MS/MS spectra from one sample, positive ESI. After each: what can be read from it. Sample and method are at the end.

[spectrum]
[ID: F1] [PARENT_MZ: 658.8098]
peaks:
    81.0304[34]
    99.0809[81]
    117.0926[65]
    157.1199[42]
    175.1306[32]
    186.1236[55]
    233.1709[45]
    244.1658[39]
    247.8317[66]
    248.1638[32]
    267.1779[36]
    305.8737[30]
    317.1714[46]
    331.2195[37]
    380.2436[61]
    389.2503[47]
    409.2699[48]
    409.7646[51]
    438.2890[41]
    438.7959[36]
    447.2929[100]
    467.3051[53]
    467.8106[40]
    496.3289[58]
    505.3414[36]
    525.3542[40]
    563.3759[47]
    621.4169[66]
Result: Low-mass fragments fit 99.0809 C6H11O+. Retention 10.0 min.

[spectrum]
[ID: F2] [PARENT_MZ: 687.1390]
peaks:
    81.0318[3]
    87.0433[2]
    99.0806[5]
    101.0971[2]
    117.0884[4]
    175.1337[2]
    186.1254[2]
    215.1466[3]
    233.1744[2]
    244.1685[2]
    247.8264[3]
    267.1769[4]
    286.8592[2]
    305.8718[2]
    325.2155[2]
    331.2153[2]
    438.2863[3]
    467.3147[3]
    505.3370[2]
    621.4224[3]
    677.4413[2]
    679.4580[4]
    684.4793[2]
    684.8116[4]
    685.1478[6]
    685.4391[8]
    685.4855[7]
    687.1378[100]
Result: Low-mass fragments fit 99.0806 C6H11O+, 87.0433 C4H7O2+. Retention 10.2 min.

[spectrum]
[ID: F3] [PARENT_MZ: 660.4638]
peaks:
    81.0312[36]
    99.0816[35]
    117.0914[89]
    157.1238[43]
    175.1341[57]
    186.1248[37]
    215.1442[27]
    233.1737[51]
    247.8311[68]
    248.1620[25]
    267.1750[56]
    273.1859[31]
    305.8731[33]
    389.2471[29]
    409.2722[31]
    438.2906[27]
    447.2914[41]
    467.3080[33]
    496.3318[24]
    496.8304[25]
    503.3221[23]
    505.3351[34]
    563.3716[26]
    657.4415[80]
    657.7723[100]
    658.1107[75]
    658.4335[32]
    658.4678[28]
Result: Low-mass fragments fit 117.0914 C6H13O2+. Retention 10.0 min.

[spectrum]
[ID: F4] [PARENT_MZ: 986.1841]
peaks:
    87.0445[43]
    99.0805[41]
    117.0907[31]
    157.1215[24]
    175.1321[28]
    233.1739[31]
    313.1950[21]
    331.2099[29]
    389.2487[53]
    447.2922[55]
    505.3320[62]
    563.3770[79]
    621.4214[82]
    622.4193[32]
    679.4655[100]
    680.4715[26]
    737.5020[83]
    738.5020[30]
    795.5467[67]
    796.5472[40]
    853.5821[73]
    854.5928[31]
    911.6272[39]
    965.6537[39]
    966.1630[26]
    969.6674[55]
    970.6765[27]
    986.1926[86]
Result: Low-mass fragments fit 99.0805 C6H11O+, 87.0445 C4H7O2+. Retention 10.0 min.

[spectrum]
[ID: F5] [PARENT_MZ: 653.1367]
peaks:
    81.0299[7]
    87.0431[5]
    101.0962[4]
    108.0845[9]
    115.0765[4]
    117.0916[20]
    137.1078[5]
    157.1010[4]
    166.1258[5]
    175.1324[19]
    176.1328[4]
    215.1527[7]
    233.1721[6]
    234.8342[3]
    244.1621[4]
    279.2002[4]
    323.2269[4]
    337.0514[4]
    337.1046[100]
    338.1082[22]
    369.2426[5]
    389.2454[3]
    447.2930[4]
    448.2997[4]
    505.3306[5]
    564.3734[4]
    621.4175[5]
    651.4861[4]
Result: Low-mass fragments fit 137.1078 C8H13N2+, 117.0916 C6H13O2+. Retention 10.0 min.

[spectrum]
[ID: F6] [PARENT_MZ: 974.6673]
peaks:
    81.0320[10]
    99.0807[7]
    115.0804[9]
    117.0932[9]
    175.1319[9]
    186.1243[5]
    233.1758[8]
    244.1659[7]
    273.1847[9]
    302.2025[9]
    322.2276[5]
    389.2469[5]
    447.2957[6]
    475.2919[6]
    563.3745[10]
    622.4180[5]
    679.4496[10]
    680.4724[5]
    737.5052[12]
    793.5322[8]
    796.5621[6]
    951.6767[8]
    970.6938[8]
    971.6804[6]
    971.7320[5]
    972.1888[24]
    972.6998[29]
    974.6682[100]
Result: Low-mass fragments fit 99.0807 C6H11O+. Retention 9.9 min.

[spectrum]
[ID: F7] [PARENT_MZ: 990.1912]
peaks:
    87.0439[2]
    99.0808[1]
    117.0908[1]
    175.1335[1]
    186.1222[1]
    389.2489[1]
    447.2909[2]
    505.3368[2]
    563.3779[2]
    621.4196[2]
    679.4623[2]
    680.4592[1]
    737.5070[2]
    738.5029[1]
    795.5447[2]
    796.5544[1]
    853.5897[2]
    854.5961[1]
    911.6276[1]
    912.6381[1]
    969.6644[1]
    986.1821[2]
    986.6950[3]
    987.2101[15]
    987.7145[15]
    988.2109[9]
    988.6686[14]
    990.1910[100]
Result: Low-mass fragments fit 99.0808 C6H11O+, 87.0439 C4H7O2+. Retention 10.0 min.

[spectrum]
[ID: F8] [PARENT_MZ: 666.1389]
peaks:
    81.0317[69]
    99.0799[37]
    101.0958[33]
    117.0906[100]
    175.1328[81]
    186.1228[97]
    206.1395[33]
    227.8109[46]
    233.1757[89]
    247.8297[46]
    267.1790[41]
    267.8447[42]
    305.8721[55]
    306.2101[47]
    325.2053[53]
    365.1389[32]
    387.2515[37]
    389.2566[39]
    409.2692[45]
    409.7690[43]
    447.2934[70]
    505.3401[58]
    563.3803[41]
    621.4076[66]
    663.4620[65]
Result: Likely inorganic or metal-containing ion. A better scan would help confirm this. Confidence 0.78. Retention 9.9 min.

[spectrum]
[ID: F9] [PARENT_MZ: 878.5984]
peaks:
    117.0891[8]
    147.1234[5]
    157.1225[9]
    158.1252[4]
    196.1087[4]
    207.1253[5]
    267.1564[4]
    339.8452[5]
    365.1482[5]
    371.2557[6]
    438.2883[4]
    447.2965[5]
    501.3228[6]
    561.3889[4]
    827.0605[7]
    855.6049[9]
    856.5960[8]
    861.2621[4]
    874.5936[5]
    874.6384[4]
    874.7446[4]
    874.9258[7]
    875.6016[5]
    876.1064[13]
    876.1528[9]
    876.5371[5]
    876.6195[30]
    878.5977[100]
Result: Low-mass fragments fit 157.1225 C9H17O2+, 147.1234 C5H15N4O+. Retention 10.0 min.

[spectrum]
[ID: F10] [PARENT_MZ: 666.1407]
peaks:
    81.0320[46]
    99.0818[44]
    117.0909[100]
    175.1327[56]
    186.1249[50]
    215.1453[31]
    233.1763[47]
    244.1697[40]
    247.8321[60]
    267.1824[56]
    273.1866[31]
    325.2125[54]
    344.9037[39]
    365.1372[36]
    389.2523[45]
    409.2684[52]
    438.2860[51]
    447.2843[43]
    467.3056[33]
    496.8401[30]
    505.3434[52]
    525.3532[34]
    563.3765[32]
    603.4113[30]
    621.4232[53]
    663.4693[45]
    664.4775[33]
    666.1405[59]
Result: Likely inorganic or metal-containing ion. A better scan would help confirm this. Confidence 0.78. Retention 9.9 min.

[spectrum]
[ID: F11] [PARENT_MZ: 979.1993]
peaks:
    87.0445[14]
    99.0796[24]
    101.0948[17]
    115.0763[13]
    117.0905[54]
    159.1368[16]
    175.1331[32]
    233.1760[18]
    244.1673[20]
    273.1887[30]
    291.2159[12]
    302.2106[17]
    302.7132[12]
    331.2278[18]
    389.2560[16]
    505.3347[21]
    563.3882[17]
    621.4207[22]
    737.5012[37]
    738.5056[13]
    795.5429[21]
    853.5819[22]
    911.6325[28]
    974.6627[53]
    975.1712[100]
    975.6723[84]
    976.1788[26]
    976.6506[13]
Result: Low-mass fragments fit 87.0445 C4H7O2+. Retention 10.0 min.

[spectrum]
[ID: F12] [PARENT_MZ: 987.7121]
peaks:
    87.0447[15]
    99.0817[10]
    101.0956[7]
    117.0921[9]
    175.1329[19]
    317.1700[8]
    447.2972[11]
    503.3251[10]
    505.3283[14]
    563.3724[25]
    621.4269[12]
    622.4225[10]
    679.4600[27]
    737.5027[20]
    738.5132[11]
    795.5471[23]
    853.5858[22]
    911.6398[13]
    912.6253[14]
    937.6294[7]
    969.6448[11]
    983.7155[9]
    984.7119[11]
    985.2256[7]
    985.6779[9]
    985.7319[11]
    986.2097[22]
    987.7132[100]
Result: Low-mass fragments fit 87.0447 C4H7O2+. Retention 9.9 min.

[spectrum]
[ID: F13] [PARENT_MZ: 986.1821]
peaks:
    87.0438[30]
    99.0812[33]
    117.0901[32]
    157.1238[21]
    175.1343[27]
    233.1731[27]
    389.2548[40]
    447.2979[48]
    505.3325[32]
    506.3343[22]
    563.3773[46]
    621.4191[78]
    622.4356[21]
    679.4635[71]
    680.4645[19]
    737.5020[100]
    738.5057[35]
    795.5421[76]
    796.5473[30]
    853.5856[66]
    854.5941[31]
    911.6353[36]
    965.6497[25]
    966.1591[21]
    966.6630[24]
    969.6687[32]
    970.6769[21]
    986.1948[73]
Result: Low-mass fragments fit 99.0812 C6H11O+, 87.0438 C4H7O2+. Retention 10.0 min.

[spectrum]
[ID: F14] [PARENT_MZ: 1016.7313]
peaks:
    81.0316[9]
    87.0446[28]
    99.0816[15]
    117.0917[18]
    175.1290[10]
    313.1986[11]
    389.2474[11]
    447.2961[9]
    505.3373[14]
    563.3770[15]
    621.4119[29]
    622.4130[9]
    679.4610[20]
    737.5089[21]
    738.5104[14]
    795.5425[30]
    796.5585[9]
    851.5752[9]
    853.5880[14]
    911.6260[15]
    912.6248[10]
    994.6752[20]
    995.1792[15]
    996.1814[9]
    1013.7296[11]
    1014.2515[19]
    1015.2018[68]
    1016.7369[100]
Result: Low-mass fragments fit 117.0917 C6H13O2+, 87.0446 C4H7O2+. Retention 10.2 min.

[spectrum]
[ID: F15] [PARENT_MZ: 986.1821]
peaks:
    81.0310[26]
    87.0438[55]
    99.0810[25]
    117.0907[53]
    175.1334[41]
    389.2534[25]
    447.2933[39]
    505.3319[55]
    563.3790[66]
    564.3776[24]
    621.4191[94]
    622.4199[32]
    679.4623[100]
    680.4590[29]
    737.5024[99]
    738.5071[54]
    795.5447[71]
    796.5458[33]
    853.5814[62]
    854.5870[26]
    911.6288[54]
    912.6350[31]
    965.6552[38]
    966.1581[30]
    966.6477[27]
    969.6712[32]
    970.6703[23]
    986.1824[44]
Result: Low-mass fragments fit 99.0810 C6H11O+, 87.0438 C4H7O2+. Retention 10.0 min.

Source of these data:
Organism: Homo sapiens
Mass spectrometer: maXis
Study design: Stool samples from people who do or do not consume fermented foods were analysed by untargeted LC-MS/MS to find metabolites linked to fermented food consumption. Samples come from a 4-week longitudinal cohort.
Run details: material: feces
Title: Danone fermentation study
Keywords: fecal, fermentation, fermented foods
